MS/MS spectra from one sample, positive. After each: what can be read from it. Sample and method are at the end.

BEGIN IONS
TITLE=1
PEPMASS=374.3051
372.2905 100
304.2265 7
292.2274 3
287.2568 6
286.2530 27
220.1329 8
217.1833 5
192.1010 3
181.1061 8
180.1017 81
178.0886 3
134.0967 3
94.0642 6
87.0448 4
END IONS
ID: Best ion formula, uncertain: C24H40NO2+. Eluted at 368 s.
Peak assignments: 94.0642 = C6H8N+; 180.1017 = C10H14NO2+; 220.1329 = C13H18NO2+; 286.2530 = C20H32N+ (loss of C4H8O2); 304.2265 = C19H30NO2+ (loss of C5H10)

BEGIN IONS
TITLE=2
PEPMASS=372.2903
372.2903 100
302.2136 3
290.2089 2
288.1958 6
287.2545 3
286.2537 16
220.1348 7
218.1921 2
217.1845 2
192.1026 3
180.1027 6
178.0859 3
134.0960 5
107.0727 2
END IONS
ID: Best ion formula, uncertain: C24H38NO2+. Eluted at 369 s.
Peak assignments: 107.0727 = C7H9N+•; 134.0960 = C9H12N+; 178.0859 = C10H12NO2+; 180.1027 = C10H14NO2+; 192.1026 = C11H14NO2+; 286.2537 = C20H32N+ (loss of C4H6O2); 288.1958 = C18H26NO2+ (loss of C6H12); 372.2903 = C24H38NO2+ precursor
Structure candidates for C24H37NO2 [M+H]+, most likely first: CC1CCC2C(C1)c1c([nH]c(C(C)(C)C3CCCCC3)cc1=O)OC2(C)C: 19%; not listed: 81%

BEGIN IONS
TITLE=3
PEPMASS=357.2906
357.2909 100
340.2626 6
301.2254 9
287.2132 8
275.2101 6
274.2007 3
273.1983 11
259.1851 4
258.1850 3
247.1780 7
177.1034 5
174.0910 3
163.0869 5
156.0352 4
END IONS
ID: Mass differences fit NH3 to 340.2626. Eluted at 397 s.

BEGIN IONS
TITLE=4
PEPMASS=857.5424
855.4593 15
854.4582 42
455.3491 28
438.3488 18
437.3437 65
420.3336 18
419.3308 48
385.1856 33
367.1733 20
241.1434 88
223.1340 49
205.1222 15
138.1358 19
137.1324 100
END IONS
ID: Low-mass fragments fit 137.1324 C10H17+. Eluted at 439 s.

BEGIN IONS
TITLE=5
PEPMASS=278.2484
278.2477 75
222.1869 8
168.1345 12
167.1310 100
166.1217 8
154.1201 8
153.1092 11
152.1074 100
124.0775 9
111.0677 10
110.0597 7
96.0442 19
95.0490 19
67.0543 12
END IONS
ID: Tentatively the lipid FA 14:3 amide of isobutylamine (C18H31NO, [M+H]+). Eluted at 473 s.
Peak assignments: 67.0543 = C5H7+; 95.0490 = C6H7O+; 96.0442 = C5H6NO+; 110.0597 = C6H8NO+; 152.1074 = C9H14NO+; 166.1217 = C10H16NO+; 278.2477 = C18H32NO+ precursor

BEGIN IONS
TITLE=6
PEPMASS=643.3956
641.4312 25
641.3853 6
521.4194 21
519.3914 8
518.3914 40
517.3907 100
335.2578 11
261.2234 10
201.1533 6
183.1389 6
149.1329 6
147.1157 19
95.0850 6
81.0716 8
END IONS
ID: Low-mass fragments fit 149.1329 C11H17+, 95.0850 C7H11+. Eluted at 544 s.

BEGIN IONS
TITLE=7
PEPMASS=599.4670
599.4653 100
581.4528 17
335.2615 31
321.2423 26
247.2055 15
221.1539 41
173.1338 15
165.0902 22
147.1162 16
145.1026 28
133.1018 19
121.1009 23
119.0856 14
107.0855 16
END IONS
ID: Best ion formula, uncertain: C38H63O5+. Eluted at 565 s.

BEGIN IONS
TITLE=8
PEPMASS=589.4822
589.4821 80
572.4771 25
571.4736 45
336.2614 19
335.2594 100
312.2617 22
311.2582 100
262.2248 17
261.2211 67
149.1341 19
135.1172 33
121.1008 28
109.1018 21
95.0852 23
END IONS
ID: Composition C37H65O5+; not identified further. Eluted at 592 s.
Peak assignments: 95.0852 = C7H11+; 109.1018 = C8H13+; 121.1008 = C9H13+; 135.1172 = C10H15+; 261.2211 = C18H29O+; 311.2582 = C19H35O3+; 571.4736 = C37H63O4+ (loss of H2O); 589.4821 = C37H65O5+ precursor

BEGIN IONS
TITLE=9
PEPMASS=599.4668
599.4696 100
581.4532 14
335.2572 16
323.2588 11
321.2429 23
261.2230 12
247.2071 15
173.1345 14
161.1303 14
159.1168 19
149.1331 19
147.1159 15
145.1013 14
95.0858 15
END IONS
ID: Best ion formula, uncertain: C38H63O5+. Eluted at 600 s.
Peak assignments: 95.0858 = C7H11+; 145.1013 = C11H13+; 147.1159 = C11H15+; 149.1331 = C11H17+; 159.1168 = C12H15+; 321.2429 = C20H33O3+; 323.2588 = C20H35O3+; 335.2572 = C21H35O3+; 599.4696 = C38H63O5+ precursor

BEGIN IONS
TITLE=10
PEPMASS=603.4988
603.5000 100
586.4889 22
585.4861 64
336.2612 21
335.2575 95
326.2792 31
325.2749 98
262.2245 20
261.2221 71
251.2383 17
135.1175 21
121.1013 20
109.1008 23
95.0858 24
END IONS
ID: Composition C38H67O5+; not identified further. Class: Glycerolipids. Eluted at 605 s.
Peak assignments: 95.0858 = C7H11+; 109.1008 = C8H13+; 121.1013 = C9H13+; 135.1175 = C10H15+; 261.2221 = C18H29O+; 335.2575 = C21H35O3+; 585.4861 = C38H65O4+ (loss of H2O); 603.5000 = C38H67O5+ precursor

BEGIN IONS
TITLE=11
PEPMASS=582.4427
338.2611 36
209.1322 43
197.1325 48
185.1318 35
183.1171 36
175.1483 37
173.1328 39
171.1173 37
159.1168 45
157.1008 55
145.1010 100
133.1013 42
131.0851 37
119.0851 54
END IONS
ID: Low-mass fragments fit 173.1328 C13H17+, 171.1173 C13H15+, 159.1168 C12H15+, 157.1008 C12H13+, 145.1010 C11H13+, 133.1013 C10H13+, 131.0851 C10H11+, 119.0851 C9H11+. Eluted at 633 s.

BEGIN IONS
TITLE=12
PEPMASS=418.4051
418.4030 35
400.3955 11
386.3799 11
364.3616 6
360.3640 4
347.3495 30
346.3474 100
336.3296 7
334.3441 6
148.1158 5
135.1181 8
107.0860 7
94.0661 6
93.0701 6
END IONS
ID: Formula candidates: C28H52NO+ (score 0.77, explains 30%). Top candidate: [M+H]+ of C28H51NO. If C28H52NO+: assigned ions: 346.3474 C24H44N+, 107.0860 C8H11+, 93.0701 C7H9+. Eluted at 640 s.

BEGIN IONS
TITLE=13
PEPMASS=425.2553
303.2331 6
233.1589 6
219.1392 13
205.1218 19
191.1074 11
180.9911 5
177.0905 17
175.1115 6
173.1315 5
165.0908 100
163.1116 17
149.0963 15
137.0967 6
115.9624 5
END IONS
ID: Low-mass fragments fit 163.1116 C11H15O+, 149.0963 C10H13O+. Eluted at 666 s.

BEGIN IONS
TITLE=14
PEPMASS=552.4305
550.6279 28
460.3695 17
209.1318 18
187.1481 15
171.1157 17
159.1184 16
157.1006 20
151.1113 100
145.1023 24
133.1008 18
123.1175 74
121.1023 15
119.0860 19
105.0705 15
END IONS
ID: Low-mass fragments fit 151.1113 C10H15O+, 133.1008 C10H13+, 119.0860 C9H11+. Eluted at 689 s.

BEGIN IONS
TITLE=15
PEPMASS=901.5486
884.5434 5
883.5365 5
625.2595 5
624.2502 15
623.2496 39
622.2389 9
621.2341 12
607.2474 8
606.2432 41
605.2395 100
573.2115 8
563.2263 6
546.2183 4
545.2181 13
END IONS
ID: Tentatively C=Cc1c(C)c2cc3nc(c4c5[nH]c(cc6nc(cc1[nH]2)C(C=O)=C6CC)c(C)c5C(=O)C4(O)C(=O)OC)C(CCC(=O)OCC=C(C)CCCC(C)CCCC(C)CCCC(C)C)C3C or a related isomer (C55H72N4O7, [M+H]+). Eluted at 762 s.
Peak assignments: 545.2181 = C33H29N4O4+; 573.2115 = C34H29N4O5+; 605.2395 = C35H33N4O6+; 621.2341 = C35H33N4O7+; 623.2496 = C35H35N4O7+; 883.5365 = C55H71N4O6+ (loss of H2O)
Structure candidates for C55H72N4O7 [M+H]+, most likely first: C=Cc1c(C)c2cc3nc(c4c5[nH]c(cc6nc(cc1[nH]2)C(C=O)=C6CC)c(C)c5C(=O)C4(O)C(=O)OC)C(CCC(=O)OCC=C(C)CCCC(C)CCCC(C)CCCC(C)C)C3C: 52%; not listed: 48%

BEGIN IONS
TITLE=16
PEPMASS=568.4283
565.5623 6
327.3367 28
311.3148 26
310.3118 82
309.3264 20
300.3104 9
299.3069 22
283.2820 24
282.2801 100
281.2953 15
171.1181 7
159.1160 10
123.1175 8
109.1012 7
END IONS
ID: Low-mass fragments fit 109.1012 C8H13+. Eluted at 782 s.

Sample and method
Source given for the study: food metagenome
Mass spectrometer: maXis
Sample metadata: method: dilution 1x; material: lemon balm
Dataset: GFOP - subsets - Qemistree
